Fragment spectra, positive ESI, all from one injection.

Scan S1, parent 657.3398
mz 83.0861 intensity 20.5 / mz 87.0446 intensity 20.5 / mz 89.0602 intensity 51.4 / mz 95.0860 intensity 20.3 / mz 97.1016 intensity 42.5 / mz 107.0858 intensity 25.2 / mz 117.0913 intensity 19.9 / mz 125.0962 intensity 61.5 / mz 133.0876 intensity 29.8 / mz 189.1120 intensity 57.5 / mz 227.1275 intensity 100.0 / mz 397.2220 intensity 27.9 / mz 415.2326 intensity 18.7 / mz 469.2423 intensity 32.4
Small ions: 117.0913 C6H13O2+, 107.0858 C8H11+, 97.1016 C7H13+, 95.0860 C7H11+, 89.0602 C4H9O2+, 87.0446 C4H7O2+, 83.0861 C6H11+. Observed at 299 s.

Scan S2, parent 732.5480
mz 87.0445 intensity 4.0 assignment C4H7O2+ / mz 89.0602 intensity 4.7 assignment C4H9O2+ / mz 99.0808 intensity 7.0 assignment C6H11O+ / mz 101.0965 intensity 5.4 assignment C6H13O+ / mz 115.0756 intensity 19.9 assignment C6H11O2+ / mz 117.0912 intensity 100.0 assignment C6H13O2+ / mz 118.0944 intensity 6.1 / mz 133.0860 intensity 3.4 / mz 157.1223 intensity 3.4 / mz 175.1328 intensity 41.4 assignment C9H19O3+ / mz 176.1362 intensity 3.8 / mz 233.1745 intensity 15.1 assignment C12H25O4+ / mz 291.2165 intensity 3.8 / mz 447.3467 intensity 4.0
[M+NH4]+ of C36H74O13; best candidate, uncertain: PPG (12), CC(O)COC(C)COC(C)COC(C)COC(C)COC(C)COC(C)COC(C)COC(C)COC(C)COC(C)COC(C)CO. Observed at 299 s.
Structure candidates for C36H74O13 [M+NH4]+, most likely first: PPG (12), CC(O)COC(C)COC(C)COC(C)COC(C)COC(C)COC(C)COC(C)COC(C)COC(C)COC(C)COC(C)CO: 0.70; OCCCOCCCOCCCOCCCOCCCOCCCOCCCOCCCOCCCOCCCOCCCOCCCO: 0.05; something else: 0.25

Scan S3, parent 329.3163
mz 81.0704 intensity 4.3 assignment C6H9+ / mz 83.0860 intensity 2.3 / mz 93.0703 intensity 2.3 / mz 95.0859 intensity 4.1 assignment C7H11+ / mz 97.1016 intensity 1.7 / mz 107.0858 intensity 2.2 / mz 109.1014 intensity 4.0 assignment C8H13+ / mz 121.1012 intensity 2.2 / mz 135.1167 intensity 1.9 / mz 173.1173 intensity 3.5 / mz 268.2632 intensity 100.0 assignment C17H34NO+ / mz 269.2665 intensity 23.1 / mz 277.2156 intensity 2.2 / mz 329.3162 intensity 11.4 assignment C19H41N2O2+ precursor
[M+H]+ of C19H40N2O2; probably N,N-dimethyl-3-(tetradecanoylamino)propan-1-amine oxide, CCCCCCCCCCCCCC(=O)NCCC[N+](C)(C)[O-] or a near isomer. Observed at 299 s.
Structure candidates for C19H40N2O2 [M+H]+, most likely first: N,N-dimethyl-3-(tetradecanoylamino)propan-1-amine oxide, CCCCCCCCCCCCCC(=O)NCCC[N+](C)(C)[O-]: 0.71; something else: 0.29

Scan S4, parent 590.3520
mz 83.0861 intensity 19.1 assignment C6H11+ / mz 89.0602 intensity 25.6 assignment C4H9O2+ / mz 95.0860 intensity 18.8 assignment C7H11+ / mz 97.1016 intensity 23.3 assignment C7H13+ / mz 115.0756 intensity 100.0 assignment C6H11O2+ / mz 125.0962 intensity 34.4 / mz 133.0860 intensity 15.2 / mz 189.1120 intensity 39.4 assignment C9H17O4+ / mz 213.1118 intensity 19.2 assignment C11H17O4+ / mz 215.1276 intensity 15.5 assignment C11H19O4+ / mz 227.1275 intensity 69.2 assignment C12H19O4+ / mz 229.1433 intensity 15.5 assignment C12H21O4+ / mz 385.2214 intensity 30.3 assignment C20H33O7+ / mz 555.3149 intensity 19.3 assignment C29H47O10+
C29H52NO11+; most likely C29H48O11 as [M+NH4]+. No structure assigned. A better scan would help confirm this. Observed at 299 s.

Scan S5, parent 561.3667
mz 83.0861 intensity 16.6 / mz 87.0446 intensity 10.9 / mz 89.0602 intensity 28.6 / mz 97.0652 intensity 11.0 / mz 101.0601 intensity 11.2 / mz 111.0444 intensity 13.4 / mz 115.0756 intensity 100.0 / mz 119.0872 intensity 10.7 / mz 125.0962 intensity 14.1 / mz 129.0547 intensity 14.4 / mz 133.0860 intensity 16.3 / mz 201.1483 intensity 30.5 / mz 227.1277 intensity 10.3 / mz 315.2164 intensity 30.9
Small ions: 115.0756 C6H11O2+, 111.0444 C6H7O2+, 101.0601 C5H9O2+, 97.0652 C6H9O+, 89.0602 C4H9O2+, 87.0446 C4H7O2+, 83.0861 C6H11+. Formula candidates: C28H54N2O7P+ (score 0.26, explains 96%). Observed at 300 s.

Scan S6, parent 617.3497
mz 83.0861 intensity 27.5 assignment C6H11+ / mz 89.0602 intensity 61.9 assignment C4H9O2+ / mz 97.1016 intensity 46.2 assignment C7H13+ / mz 107.0859 intensity 25.4 assignment C8H11+ / mz 125.0962 intensity 67.4 / mz 133.0860 intensity 39.0 / mz 139.1116 intensity 24.4 assignment C9H15O+ / mz 153.0909 intensity 25.1 assignment C9H13O2+ / mz 189.1120 intensity 63.2 assignment C9H17O4+ / mz 203.1276 intensity 25.3 assignment C10H19O4+ / mz 227.1275 intensity 100.0 assignment C12H19O4+ / mz 241.1431 intensity 34.5 assignment C13H21O4+ / mz 411.2375 intensity 37.5 assignment C22H35O7+ / mz 429.2564 intensity 29.3
Best ion formula, uncertain: C31H53O12+. Observed at 300 s.

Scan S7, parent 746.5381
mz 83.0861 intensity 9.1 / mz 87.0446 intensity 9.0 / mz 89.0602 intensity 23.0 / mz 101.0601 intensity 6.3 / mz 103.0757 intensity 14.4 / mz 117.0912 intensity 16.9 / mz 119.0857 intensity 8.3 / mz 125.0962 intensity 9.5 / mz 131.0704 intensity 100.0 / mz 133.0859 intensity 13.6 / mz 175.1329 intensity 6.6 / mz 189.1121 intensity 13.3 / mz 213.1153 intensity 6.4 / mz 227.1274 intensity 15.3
Small ions: 119.0857 C9H11+, 117.0912 C6H13O2+, 103.0757 C5H11O2+, 101.0601 C5H9O2+, 89.0602 C4H9O2+, 87.0446 C4H7O2+, 83.0861 C6H11+. Formula candidates: C40H76NO11+ (score 0.18, explains 93%). Observed at 300 s.

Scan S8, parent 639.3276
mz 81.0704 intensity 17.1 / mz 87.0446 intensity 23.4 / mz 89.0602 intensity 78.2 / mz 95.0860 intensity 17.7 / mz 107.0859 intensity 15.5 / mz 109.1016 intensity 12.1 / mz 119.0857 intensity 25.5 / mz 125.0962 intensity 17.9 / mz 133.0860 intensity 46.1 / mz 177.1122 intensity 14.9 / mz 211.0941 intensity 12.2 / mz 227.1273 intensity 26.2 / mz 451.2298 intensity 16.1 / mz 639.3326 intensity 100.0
Small ions: 119.0857 C9H11+, 109.1016 C8H13+, 107.0859 C8H11+, 95.0860 C7H11+, 89.0602 C4H9O2+, 87.0446 C4H7O2+, 81.0704 C6H9+. Observed at 300 s.

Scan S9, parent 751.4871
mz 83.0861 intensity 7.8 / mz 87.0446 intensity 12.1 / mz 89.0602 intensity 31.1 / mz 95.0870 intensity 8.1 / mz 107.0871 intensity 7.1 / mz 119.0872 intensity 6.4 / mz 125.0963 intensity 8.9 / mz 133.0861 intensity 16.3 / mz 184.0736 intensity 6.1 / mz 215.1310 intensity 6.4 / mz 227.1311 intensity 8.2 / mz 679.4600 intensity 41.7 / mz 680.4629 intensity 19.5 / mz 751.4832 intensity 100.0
Small ions: 89.0602 C4H9O2+, 87.0446 C4H7O2+, 83.0861 C6H11+. Observed at 301 s.

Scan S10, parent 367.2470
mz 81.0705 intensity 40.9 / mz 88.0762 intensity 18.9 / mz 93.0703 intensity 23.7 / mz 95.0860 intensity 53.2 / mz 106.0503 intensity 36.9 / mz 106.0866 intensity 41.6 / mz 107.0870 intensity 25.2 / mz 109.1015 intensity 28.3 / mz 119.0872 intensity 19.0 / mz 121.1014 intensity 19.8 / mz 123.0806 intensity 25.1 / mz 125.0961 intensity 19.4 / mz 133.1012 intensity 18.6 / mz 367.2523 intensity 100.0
Small ions: 121.1014 C9H13+, 109.1015 C8H13+, 106.0866 C4H12NO2+, 106.0503 C3H8NO3+, 95.0860 C7H11+, 93.0703 C7H9+, 88.0762 C4H10NO+, 81.0705 C6H9+. Observed at 301 s.

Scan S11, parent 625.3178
mz 81.0704 intensity 2.7 assignment C6H9+ / mz 83.0862 intensity 2.6 assignment C6H11+ / mz 85.1017 intensity 2.5 assignment C6H13+ / mz 87.0446 intensity 4.7 assignment C4H7O2+ / mz 89.0602 intensity 17.2 assignment C4H9O2+ / mz 95.0860 intensity 2.9 assignment C7H11+ / mz 97.1016 intensity 2.9 assignment C7H13+ / mz 125.0962 intensity 3.7 / mz 133.0860 intensity 10.0 / mz 177.1123 intensity 3.5 assignment C8H17O4+ / mz 189.1119 intensity 2.8 assignment C9H17O4+ / mz 227.1274 intensity 5.8 assignment C12H19O4+ / mz 337.1045 intensity 5.4 / mz 625.3188 intensity 100.0 assignment C30H50NaO12+ precursor
C30H50NaO12+; most likely C30H50O12 as [M+Na]+. No structure assigned. Another ion of the same compound would help confirm this. Observed at 301 s.

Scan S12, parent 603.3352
mz 83.0861 intensity 73.0 assignment C6H11+ / mz 89.0602 intensity 43.5 assignment C4H9O2+ / mz 101.0601 intensity 49.0 assignment C5H9O2+ / mz 111.0443 intensity 98.2 assignment C6H7O2+ / mz 125.0962 intensity 19.0 / mz 129.0547 intensity 100.0 assignment C6H9O3+ / mz 133.0860 intensity 25.2 / mz 141.0910 intensity 19.8 assignment C8H13O2+ / mz 147.0651 intensity 60.8 assignment C6H11O4+ / mz 189.1120 intensity 20.7 assignment C9H17O4+ / mz 211.1327 intensity 68.8 assignment C12H19O3+ / mz 227.1276 intensity 32.8 assignment C12H19O4+ / mz 229.1433 intensity 76.4 assignment C12H21O4+ / mz 457.2794 intensity 19.6 assignment C24H41O8+
Best ion formula, uncertain: C30H51O12+. Another ion of the same compound would help confirm this. Observed at 302 s.

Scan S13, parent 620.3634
mz 83.0861 intensity 60.5 assignment C6H11+ / mz 89.0602 intensity 18.7 assignment C4H9O2+ / mz 101.0601 intensity 42.2 assignment C5H9O2+ / mz 111.0443 intensity 96.0 assignment C6H7O2+ / mz 129.0547 intensity 100.0 assignment C6H9O3+ / mz 141.0909 intensity 20.0 assignment C8H13O2+ / mz 147.0651 intensity 63.0 assignment C6H11O4+ / mz 211.1327 intensity 74.6 assignment C12H19O3+ / mz 229.1433 intensity 97.1 assignment C12H21O4+ / mz 230.1467 intensity 14.2 / mz 339.1798 intensity 15.8 assignment C18H27O6+ / mz 357.1903 intensity 21.0 assignment C18H29O7+ / mz 457.2791 intensity 46.3 assignment C24H41O8+ / mz 458.2823 intensity 14.6
C30H54NO12+; most likely C30H50O12 as [M+NH4]+. No structure assigned. Observed at 302 s.
Structure candidates for C30H50O12 [M+NH4]+, most likely first: O=C(O)CCCCC(=O)OCCCCCCOC(=O)CCCCC(=O)OCCCCCCOC(=O)CCCCC(=O)O (in silico): 0.21; something else: 0.79

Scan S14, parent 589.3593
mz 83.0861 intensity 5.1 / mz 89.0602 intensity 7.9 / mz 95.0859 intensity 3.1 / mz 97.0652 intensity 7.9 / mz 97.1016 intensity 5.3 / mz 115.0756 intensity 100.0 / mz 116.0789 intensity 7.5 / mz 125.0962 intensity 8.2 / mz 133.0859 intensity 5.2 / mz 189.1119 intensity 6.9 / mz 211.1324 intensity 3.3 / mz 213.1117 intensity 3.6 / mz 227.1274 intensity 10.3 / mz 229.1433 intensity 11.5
Formula candidates: C30H53O11+ (score 0.53, explains 95%). Top candidate: [M+H]+ of C30H52O11. Under C30H53O11+: peaks explained: 229.1433 C12H21O4+, 227.1274 C12H19O4+, 189.1119 C9H17O4+, 115.0756 C6H11O2+, 97.1016 C7H13+, 97.0652 C6H9O+, 89.0602 C4H9O2+, 83.0861 C6H11+. Observed at 302 s.

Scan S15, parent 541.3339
mz 81.0704 intensity 28.2 assignment C6H9+ / mz 89.0602 intensity 60.6 assignment C4H9O2+ / mz 97.1016 intensity 45.7 assignment C7H13+ / mz 99.0808 intensity 39.0 assignment C6H11O+ / mz 109.1014 intensity 48.3 assignment C8H13+ / mz 115.0756 intensity 45.9 assignment C6H11O2+ / mz 117.0912 intensity 24.5 assignment C6H13O2+ / mz 125.0962 intensity 68.3 / mz 133.0860 intensity 36.0 / mz 157.1223 intensity 100.0 assignment C9H17O2+ / mz 189.1120 intensity 57.7 assignment C9H17O4+ / mz 227.1274 intensity 44.1 assignment C12H19O4+ / mz 369.2268 intensity 32.0 / mz 399.2379 intensity 23.6
Best ion formula, uncertain: C27H50NaO9+. The call may need more than this one scan. Observed at 302 s.
Structure candidates for C27H50O9 [M+Na]+, most likely first: CCCCCCCCC(CC(=O)O)OC(=O)CC(CCCCCCC)OC1OC(C)C(O)C(O)C1O (in silico): 0.08; CCCCCCCC(CC(=O)OC)OC(=O)CC(CCCCCCC)OC1OC(C)C(O)C(O)C1O (in silico): 0.03; something else: 0.89

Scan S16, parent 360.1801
mz 81.0705 intensity 8.3 assignment C6H9+ / mz 88.0398 intensity 5.2 / mz 93.0703 intensity 6.2 assignment C7H9+ / mz 95.0859 intensity 9.4 assignment C7H11+ / mz 105.0338 intensity 14.2 assignment C7H5O+ / mz 106.0502 intensity 46.4 / mz 107.0858 intensity 8.1 assignment C8H11+ / mz 109.1014 intensity 6.8 assignment C8H13+ / mz 115.0756 intensity 22.6 assignment C6H11O2+ / mz 121.1014 intensity 5.6 assignment C9H13+ / mz 125.0960 intensity 6.2 / mz 149.0597 intensity 100.0 assignment C9H9O2+ / mz 150.0630 intensity 15.4 / mz 160.0604 intensity 10.3 assignment C6H10NO4+
Composition C20H26NO5+; not identified further. A better scan would help confirm this. Observed at 303 s.

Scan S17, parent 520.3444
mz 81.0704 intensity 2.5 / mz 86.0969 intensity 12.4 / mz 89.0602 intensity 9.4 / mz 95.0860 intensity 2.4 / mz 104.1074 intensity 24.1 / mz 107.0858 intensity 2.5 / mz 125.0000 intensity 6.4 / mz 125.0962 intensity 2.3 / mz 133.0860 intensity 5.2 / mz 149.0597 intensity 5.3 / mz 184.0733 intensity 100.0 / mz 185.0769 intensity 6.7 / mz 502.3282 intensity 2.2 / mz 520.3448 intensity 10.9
Small ions: 104.1074 C5H14NO+, 89.0602 C4H9O2+, 86.0969 C5H12N+. Observed at 304 s.

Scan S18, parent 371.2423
mz 81.0704 intensity 8.2 assignment C6H9+ / mz 83.0861 intensity 12.6 assignment C6H11+ / mz 93.0703 intensity 6.9 assignment C7H9+ / mz 95.0860 intensity 6.0 assignment C7H11+ / mz 97.1016 intensity 33.2 assignment C7H13+ / mz 107.0858 intensity 10.7 assignment C8H11+ / mz 109.1015 intensity 11.8 assignment C8H13+ / mz 125.0962 intensity 39.7 / mz 127.1118 intensity 23.0 assignment C8H15O+ / mz 189.1120 intensity 30.9 assignment C9H17O4+ / mz 227.1274 intensity 10.0 assignment C12H19O4+ / mz 268.2633 intensity 100.0 / mz 269.2666 intensity 22.8 / mz 371.2426 intensity 32.9 assignment C20H35O6+ precursor
C20H35O6+; most likely C20H34O6 as [M+H]+. No structure assigned. Observed at 304 s.

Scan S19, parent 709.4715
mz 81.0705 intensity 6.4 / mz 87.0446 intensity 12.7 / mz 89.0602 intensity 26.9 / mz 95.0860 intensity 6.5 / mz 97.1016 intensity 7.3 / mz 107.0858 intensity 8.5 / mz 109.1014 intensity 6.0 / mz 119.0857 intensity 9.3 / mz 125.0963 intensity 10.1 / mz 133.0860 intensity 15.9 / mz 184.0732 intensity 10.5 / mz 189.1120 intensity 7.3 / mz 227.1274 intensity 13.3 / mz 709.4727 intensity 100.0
Small ions: 119.0857 C9H11+, 109.1014 C8H13+, 107.0858 C8H11+, 97.1016 C7H13+, 95.0860 C7H11+, 89.0602 C4H9O2+, 87.0446 C4H7O2+, 81.0705 C6H9+. Formula candidates: C36H69O13+ (score 0.33, explains 96%). Observed at 304 s.

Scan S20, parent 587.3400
mz 83.0861 intensity 17.4 assignment C6H11+ / mz 89.0602 intensity 49.1 assignment C4H9O2+ / mz 97.1016 intensity 50.7 assignment C7H13+ / mz 107.0859 intensity 20.8 assignment C8H11+ / mz 109.1015 intensity 38.2 assignment C8H13+ / mz 125.0962 intensity 77.1 / mz 133.0860 intensity 27.5 / mz 189.1120 intensity 74.6 assignment C9H17O4+ / mz 199.1691 intensity 70.8 assignment C12H23O2+ / mz 227.1275 intensity 100.0 assignment C12H19O4+ / mz 397.2216 intensity 27.1 assignment C21H33O7+ / mz 399.2374 intensity 41.6 assignment C21H35O7+ / mz 415.2327 intensity 17.5 assignment C21H35O8+ / mz 569.3301 intensity 19.2 assignment C30H49O10+
Best ion formula, uncertain: C30H51O11+. Observed at 305 s.

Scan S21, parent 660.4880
mz 83.0861 intensity 11.9 assignment C6H11+ / mz 85.1017 intensity 24.6 assignment C6H13+ / mz 87.0446 intensity 17.5 assignment C4H7O2+ / mz 89.0602 intensity 100.0 assignment C4H9O2+ / mz 97.1016 intensity 8.1 assignment C7H13+ / mz 101.0601 intensity 47.3 assignment C5H9O2+ / mz 107.0859 intensity 8.5 assignment C8H11+ / mz 115.0756 intensity 13.9 assignment C6H11O2+ / mz 117.0912 intensity 13.3 assignment C6H13O2+ / mz 125.0961 intensity 10.9 / mz 133.0860 intensity 62.4 / mz 177.1122 intensity 21.8 assignment C8H17O4+ / mz 189.1121 intensity 8.3 assignment C9H17O4+ / mz 227.1273 intensity 15.6 assignment C12H19O4+
[M+NH4]+ of C32H66O12; a weak lead is CCCCCCCCCCOCCOCCOCCOCCOCCOCCOCCOCCOCCOCCOCCO or something close to it. Observed at 306 s.
Structure candidates for C32H66O12 [M+NH4]+, most likely first: CCCCCCCCCCOCCOCCOCCOCCOCCOCCOCCOCCOCCOCCOCCO: 0.37; something else: 0.63

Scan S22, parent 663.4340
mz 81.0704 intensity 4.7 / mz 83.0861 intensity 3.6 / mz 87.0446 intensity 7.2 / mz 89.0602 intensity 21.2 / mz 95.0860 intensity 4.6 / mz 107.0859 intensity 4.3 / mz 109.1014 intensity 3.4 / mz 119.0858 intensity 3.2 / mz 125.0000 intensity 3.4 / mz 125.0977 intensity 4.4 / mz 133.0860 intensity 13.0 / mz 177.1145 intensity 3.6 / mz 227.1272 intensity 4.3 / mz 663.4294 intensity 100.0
Small ions: 119.0858 C9H11+, 109.1014 C8H13+, 107.0859 C8H11+, 95.0860 C7H11+, 89.0602 C4H9O2+, 87.0446 C4H7O2+, 83.0861 C6H11+, 81.0704 C6H9+. Observed at 306 s.

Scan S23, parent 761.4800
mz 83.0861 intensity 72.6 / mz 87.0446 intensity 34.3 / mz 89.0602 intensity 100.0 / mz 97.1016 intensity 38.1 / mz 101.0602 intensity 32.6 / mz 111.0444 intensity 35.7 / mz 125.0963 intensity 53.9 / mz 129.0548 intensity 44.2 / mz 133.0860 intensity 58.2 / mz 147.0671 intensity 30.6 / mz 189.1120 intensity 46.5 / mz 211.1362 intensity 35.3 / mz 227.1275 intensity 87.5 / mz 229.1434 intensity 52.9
Small ions: 111.0444 C6H7O2+, 101.0602 C5H9O2+, 97.1016 C7H13+, 89.0602 C4H9O2+, 87.0446 C4H7O2+, 83.0861 C6H11+. Observed at 307 s.

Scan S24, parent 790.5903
mz 87.0446 intensity 7.5 assignment C4H7O2+ / mz 89.0603 intensity 17.7 assignment C4H9O2+ (piece *COC(C)CO) / mz 99.0809 intensity 7.0 assignment C6H11O+ / mz 101.0965 intensity 5.5 assignment C6H13O+ / mz 115.0757 intensity 18.6 assignment C6H11O2+ / mz 117.0913 intensity 100.0 assignment C6H13O2+ / mz 118.0945 intensity 6.8 / mz 133.0860 intensity 10.7 / mz 175.1329 intensity 40.6 assignment C9H19O3+ / mz 176.1362 intensity 4.3 / mz 227.1277 intensity 4.3 assignment C12H19O4+ / mz 233.1745 intensity 14.0 assignment C12H25O4+ / mz 291.2171 intensity 3.4 / mz 447.3469 intensity 5.2
[M+NH4]+ of C39H80O14, probably CC(O)COC(C)COC(C)COC(C)COC(C)COC(C)COC(C)COC(C)COC(C)COC(C)COC(C)COC(C)COC(C)CO. Observed at 307 s.
Structure candidates for C39H80O14 [M+NH4]+, most likely first: CC(O)COC(C)COC(C)COC(C)COC(C)COC(C)COC(C)COC(C)COC(C)COC(C)COC(C)COC(C)COC(C)CO: 0.74; something else: 0.26

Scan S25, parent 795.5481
mz 81.0704 intensity 1.0 assignment C6H9+ / mz 87.0447 intensity 1.8 assignment C4H7O2+ / mz 89.0602 intensity 4.3 assignment C4H9O2+ / mz 93.0703 intensity 0.8 assignment C7H9+ / mz 95.0860 intensity 1.1 assignment C7H11+ / mz 97.1017 intensity 0.9 assignment C7H13+ / mz 107.0859 intensity 1.1 assignment C8H11+ / mz 109.1016 intensity 0.9 assignment C8H13+ / mz 119.0872 intensity 0.9 / mz 125.0963 intensity 1.2 / mz 133.0859 intensity 2.5 / mz 189.1148 intensity 1.0 / mz 227.1272 intensity 1.5 assignment C12H19O4+ / mz 795.5437 intensity 100.0 assignment C39H80NaO14+ precursor
Best ion formula, uncertain: C39H80NaO14+. Another ion of the same compound would help confirm this. Observed at 307 s.

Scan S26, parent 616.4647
mz 81.0705 intensity 6.8 assignment C6H9+ / mz 83.0861 intensity 11.5 assignment C6H11+ / mz 85.1017 intensity 27.0 assignment C6H13+ / mz 87.0446 intensity 14.9 assignment C4H7O2+ / mz 89.0602 intensity 100.0 assignment C4H9O2+ / mz 95.0860 intensity 6.2 assignment C7H11+ / mz 97.1016 intensity 8.9 assignment C7H13+ / mz 107.0858 intensity 5.7 assignment C8H11+ / mz 117.0913 intensity 12.7 assignment C6H13O2+ / mz 125.0962 intensity 12.4 / mz 133.0860 intensity 63.6 / mz 177.1121 intensity 22.2 assignment C8H17O4+ / mz 189.1121 intensity 11.6 assignment C9H17O4+ / mz 227.1275 intensity 15.7 assignment C12H19O4+
[M+NH4]+ of C30H62O11; a weak lead is CCCCCCCCCCOCCOCCOCCOCCOCCOCCOCCOCCOCCOCCO or something close to it. Observed at 307 s.
Structure candidates for C30H62O11 [M+NH4]+, most likely first: CCCCCCCCCCOCCOCCOCCOCCOCCOCCOCCOCCOCCOCCO: 0.57; something else: 0.43

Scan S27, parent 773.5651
mz 81.0712 intensity 8.2 / mz 83.0861 intensity 7.0 assignment C6H11+ / mz 87.0446 intensity 11.0 assignment C4H7O2+ / mz 89.0602 intensity 25.1 assignment C4H9O2+ / mz 99.0808 intensity 9.6 assignment C6H11O+ / mz 115.0756 intensity 27.1 assignment C6H11O2+ / mz 117.0912 intensity 100.0 assignment C6H13O2+ / mz 125.0962 intensity 10.2 / mz 133.0860 intensity 13.5 / mz 175.1328 intensity 31.5 assignment C9H19O3+ / mz 189.1120 intensity 9.0 assignment C9H17O4+ / mz 227.1275 intensity 14.6 assignment C12H19O4+ / mz 233.1743 intensity 8.2 assignment C12H25O4+ / mz 447.3467 intensity 7.6
[M+H]+ of C39H80O14; best candidate, uncertain: CC(O)COC(C)COC(C)COC(C)COC(C)COC(C)COC(C)COC(C)COC(C)COC(C)COC(C)COC(C)COC(C)CO. A better scan would help confirm this. Observed at 308 s.
Structure candidates for C39H80O14 [M+H]+, most likely first: CC(O)COC(C)COC(C)COC(C)COC(C)COC(C)COC(C)COC(C)COC(C)COC(C)COC(C)COC(C)COC(C)CO: 0.54; something else: 0.46

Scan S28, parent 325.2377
mz 81.0704 intensity 76.7 assignment C6H9+ / mz 83.0861 intensity 44.9 assignment C6H11+ / mz 93.0703 intensity 49.6 assignment C7H9+ / mz 95.0859 intensity 100.0 assignment C7H11+ / mz 97.1016 intensity 30.1 assignment C7H13+ / mz 107.0858 intensity 35.6 assignment C8H11+ / mz 109.1014 intensity 46.9 assignment C8H13+ / mz 119.0341 intensity 48.5 assignment C4H7O4+ / mz 121.1013 intensity 51.2 assignment C9H13+ / mz 123.1169 intensity 27.1 assignment C9H15+ / mz 129.0547 intensity 22.5 assignment C6H9O3+ / mz 135.1168 intensity 31.2 assignment C10H15+ / mz 205.1949 intensity 23.4 assignment C15H25+ / mz 307.2316 intensity 22.5
A weak lead: MG 16:3, C19H32O4, [M+H]+. Observed at 308 s.

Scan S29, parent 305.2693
mz 81.0704 intensity 8.9 assignment C6H9+ / mz 85.1017 intensity 21.2 assignment C6H13+ / mz 89.0602 intensity 100.0 / mz 91.0547 intensity 11.7 assignment C7H7+ / mz 93.0704 intensity 7.3 assignment C7H9+ / mz 95.0859 intensity 10.5 assignment C7H11+ / mz 107.0857 intensity 7.5 assignment C8H11+ / mz 109.1015 intensity 7.2 assignment C8H13+ / mz 121.1012 intensity 7.3 assignment C9H13+ / mz 123.0806 intensity 8.0 assignment C8H11O+ / mz 133.0860 intensity 19.6 / mz 136.1121 intensity 8.9 / mz 151.0964 intensity 31.5 assignment C6H15O4+ / mz 265.1433 intensity 7.0
[M+H]+ of C17H36O4; a weak lead is 2-[2-(2-undecoxyethoxy)ethoxy]ethanol, CCCCCCCCCCCOCCOCCOCCO or something close to it. Observed at 308 s.
Structure candidates for C17H36O4 [M+H]+, most likely first: 2-[2-(2-undecoxyethoxy)ethoxy]ethanol, CCCCCCCCCCCOCCOCCOCCO: 0.66; 2-[2-[2-(8-methyldecoxy)ethoxy]ethoxy]ethanol, CCC(C)CCCCCCCOCCOCCOCCO: 0.03; something else: 0.31

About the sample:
Source given for the study: environmental samples
Instrument: Q Exactive
Study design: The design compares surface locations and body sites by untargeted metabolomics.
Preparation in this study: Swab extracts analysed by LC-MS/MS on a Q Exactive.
Material: car surface swab
Area: driver
Project: MS Human habitat Group 3
MassIVE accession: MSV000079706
